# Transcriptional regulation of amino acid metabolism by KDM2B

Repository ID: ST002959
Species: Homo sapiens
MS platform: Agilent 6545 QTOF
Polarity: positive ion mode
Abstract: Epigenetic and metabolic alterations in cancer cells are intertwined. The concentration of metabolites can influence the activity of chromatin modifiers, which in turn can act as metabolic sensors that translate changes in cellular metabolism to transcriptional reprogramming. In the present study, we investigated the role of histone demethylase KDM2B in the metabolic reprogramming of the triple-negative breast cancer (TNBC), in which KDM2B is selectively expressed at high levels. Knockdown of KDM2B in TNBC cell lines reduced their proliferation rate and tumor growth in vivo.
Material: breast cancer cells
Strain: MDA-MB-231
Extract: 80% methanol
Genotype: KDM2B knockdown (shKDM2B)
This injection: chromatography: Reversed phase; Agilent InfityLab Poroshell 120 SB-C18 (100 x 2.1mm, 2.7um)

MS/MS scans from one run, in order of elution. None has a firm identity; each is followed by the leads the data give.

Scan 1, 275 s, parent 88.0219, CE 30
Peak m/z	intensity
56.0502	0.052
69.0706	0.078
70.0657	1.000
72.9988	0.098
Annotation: No formula scored well. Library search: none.

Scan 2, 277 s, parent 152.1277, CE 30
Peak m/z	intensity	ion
59.0502	1.000	C3H7O+ loss of C3H11NO2
84.9604	0.410
88.9530	0.045
95.0169	0.043
102.9707	0.053
104.9483	0.050
106.9639	0.119
111.0233	0.066
117.0917	0.093	C6H13O2+ loss of H2O + NH3
124.0756	0.094
135.1010	0.056
Annotation: Ion formula probably C6H18NO3+. Another ion of the same compound would help confirm this. Confidence 0.88.

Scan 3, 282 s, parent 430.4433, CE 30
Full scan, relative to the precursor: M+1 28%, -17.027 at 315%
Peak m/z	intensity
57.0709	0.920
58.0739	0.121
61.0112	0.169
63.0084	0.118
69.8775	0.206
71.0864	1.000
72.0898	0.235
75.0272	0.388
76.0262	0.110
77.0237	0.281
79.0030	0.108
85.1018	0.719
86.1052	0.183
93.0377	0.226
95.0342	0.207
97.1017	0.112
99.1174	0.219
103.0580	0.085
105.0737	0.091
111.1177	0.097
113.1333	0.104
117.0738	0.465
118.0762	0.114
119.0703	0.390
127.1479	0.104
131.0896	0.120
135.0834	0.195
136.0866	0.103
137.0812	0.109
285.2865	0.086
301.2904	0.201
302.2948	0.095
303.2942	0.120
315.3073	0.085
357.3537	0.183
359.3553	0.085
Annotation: Low-mass fragments fit 137.0812 C5H13O4+, 119.0703 C5H11O3+, 113.1333 C8H17+, 111.1177 C8H15+, 99.1174 C7H15+, 97.1017 C7H13+, 85.1018 C6H13+, 77.0237 C2H5O3+. No formula scored well. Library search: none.

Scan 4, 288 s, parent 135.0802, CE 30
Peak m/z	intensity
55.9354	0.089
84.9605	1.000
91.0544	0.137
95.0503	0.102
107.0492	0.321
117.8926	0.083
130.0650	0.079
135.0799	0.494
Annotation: Composition C9H11O+; not identified further. This scan alone may not settle the call.

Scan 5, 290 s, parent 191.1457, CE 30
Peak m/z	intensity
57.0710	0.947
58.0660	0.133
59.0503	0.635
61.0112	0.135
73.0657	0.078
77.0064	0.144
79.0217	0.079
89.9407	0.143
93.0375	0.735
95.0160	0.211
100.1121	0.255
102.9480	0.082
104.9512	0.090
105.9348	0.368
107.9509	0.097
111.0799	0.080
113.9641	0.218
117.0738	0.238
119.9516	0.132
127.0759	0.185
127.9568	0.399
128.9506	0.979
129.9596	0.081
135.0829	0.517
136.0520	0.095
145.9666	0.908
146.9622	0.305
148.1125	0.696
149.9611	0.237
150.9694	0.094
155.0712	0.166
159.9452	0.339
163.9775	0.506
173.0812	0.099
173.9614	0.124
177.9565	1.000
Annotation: Losses from the precursor: C4H8 to 135.0829. No formula scored well. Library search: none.

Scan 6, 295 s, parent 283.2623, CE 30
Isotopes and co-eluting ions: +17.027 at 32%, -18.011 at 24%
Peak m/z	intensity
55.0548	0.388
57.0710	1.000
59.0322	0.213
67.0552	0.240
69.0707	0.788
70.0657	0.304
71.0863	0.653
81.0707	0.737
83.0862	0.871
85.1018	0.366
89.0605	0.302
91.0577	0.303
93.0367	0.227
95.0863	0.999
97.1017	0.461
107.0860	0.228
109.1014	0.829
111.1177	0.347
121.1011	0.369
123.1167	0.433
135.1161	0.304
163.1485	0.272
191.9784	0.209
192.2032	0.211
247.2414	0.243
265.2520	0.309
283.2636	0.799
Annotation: Low-mass fragments fit 111.1177 C8H15+, 109.1014 C8H13+, 97.1017 C7H13+, 95.0863 C7H11+, 89.0605 C4H9O2+, 85.1018 C6H13+, 83.0862 C6H11+, 71.0863 C5H11+, 70.0657 C4H8N+, 55.0548 C4H7+. Possible markers: 89.0605 (polyethylene glycol unit), 70.0657 (proline immonium). No formula scored well. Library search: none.

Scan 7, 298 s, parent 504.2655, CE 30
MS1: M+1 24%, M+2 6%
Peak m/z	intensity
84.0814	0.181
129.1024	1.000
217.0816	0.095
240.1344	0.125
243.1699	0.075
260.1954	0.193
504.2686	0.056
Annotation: Low-mass fragments fit 129.1024 C6H13N2O+, 84.0814 C5H10N+. Possible markers: 84.0814 (lysine or pipecolate immonium). No formula scored well. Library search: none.

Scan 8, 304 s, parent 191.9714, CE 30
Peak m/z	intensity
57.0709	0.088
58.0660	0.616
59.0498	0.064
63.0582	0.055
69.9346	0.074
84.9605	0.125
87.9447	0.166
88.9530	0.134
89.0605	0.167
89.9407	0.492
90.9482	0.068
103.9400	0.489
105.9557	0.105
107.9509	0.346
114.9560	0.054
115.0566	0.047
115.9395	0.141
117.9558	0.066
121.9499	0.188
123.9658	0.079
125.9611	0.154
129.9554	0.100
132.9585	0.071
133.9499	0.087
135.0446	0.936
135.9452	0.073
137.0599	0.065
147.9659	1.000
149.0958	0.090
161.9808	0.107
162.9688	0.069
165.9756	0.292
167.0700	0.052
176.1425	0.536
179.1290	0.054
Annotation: Reads as inorganic or metal-containing ion. Confidence 0.80.

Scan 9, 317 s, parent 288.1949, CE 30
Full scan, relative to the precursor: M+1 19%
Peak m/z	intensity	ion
91.0552	0.044	C7H7+ loss of C11H19NO2
95.0503	0.061	C6H7O+ loss of C12H19NO
107.0500	0.235	C7H7O+ loss of C11H19NO
119.0864	1.000	C9H11+ loss of C9H15NO2
135.0799	0.322	C9H11O+ loss of C9H15NO
261.0536	0.053
Annotation: Ion formula probably C18H26NO2+. This spectrum alone may not be enough to confirm it. Confidence 0.84.

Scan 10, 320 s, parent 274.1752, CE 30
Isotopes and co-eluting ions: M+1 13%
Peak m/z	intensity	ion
86.0970	0.560	C5H12N+ loss of C7H12N2O4
157.1337	1.000	C8H17N2O+ loss of C4H7NO3
185.1288	0.092	C9H17N2O2+ loss of C3H7NO2
Annotation: Ion C12H24N3O4+, likely [M+H]+ of C12H23N3O4; structure open. Class: Polypeptides. Confidence 0.98.
Chance of each structure for C12H23N3O4 [M+H]+: Ile-Ala-Ala, CCC(C)C(N)C(=O)NC(C)C(=O)NC(C)C(=O)O: 0.13; Leu-Ala-Ala, CC(C)CC(N)C(=O)NC(C)C(=O)NC(C)C(=O)O: 0.07; Ala-Ile-Ala, CCC(C)C(NC(=O)C(C)N)C(=O)NC(C)C(=O)O: 0.05; Ala-Leu-Ala, CC(C)CC(NC(=O)C(C)N)C(=O)NC(C)C(=O)O: 0.03; something else: 0.72

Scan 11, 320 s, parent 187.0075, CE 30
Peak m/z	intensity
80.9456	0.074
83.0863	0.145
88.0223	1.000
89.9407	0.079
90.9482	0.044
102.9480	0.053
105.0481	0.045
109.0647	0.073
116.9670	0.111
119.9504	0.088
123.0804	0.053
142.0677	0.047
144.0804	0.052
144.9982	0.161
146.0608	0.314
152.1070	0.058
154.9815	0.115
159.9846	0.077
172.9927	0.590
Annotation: No formula scored well. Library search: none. The spectrum may be mixed.

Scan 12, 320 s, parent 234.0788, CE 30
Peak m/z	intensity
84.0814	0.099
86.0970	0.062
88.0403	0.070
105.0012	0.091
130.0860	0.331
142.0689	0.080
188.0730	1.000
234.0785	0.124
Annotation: Ion C9H16NO4S+, likely [M+H]+ of C9H15NO4S; structure open.

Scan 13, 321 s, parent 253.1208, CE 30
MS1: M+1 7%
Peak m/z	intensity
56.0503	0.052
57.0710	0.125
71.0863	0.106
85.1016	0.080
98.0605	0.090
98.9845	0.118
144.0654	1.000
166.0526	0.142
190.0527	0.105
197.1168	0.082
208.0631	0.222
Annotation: Low-mass fragments fit 85.1016 C6H13+, 71.0863 C5H11+. No formula scored well. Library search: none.

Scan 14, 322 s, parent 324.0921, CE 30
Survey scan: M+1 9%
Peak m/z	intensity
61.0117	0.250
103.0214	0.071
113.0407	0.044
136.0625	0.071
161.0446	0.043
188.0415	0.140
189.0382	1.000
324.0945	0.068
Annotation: Low-mass fragments fit 136.0625 C5H6N5+. Ranked ion formulas (unconfirmed): C15H19ClN3OS+ 0.25. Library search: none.

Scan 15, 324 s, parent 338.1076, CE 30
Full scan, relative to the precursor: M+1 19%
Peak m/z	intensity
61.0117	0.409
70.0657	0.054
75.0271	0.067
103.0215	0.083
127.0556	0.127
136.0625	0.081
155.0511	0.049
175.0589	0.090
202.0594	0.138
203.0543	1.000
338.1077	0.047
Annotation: Low-mass fragments fit 136.0625 C5H6N5+, 70.0657 C4H8N+. No formula scored well. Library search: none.

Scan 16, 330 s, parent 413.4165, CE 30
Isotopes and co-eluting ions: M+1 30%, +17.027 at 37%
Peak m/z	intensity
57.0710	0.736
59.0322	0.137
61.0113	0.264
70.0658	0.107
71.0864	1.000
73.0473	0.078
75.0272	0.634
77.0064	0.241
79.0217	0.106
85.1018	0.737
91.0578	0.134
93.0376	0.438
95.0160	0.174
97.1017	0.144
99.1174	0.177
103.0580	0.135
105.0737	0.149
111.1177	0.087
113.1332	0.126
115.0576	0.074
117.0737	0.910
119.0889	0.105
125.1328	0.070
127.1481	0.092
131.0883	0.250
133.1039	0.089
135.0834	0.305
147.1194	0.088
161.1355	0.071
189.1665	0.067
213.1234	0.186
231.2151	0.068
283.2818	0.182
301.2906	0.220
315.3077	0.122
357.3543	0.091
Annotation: Low-mass fragments fit 127.1481 C9H19+, 125.1328 C9H17+, 113.1332 C8H17+, 111.1177 C8H15+, 99.1174 C7H15+, 97.1017 C7H13+, 85.1018 C6H13+, 70.0658 C4H8N+. No formula scored well. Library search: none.
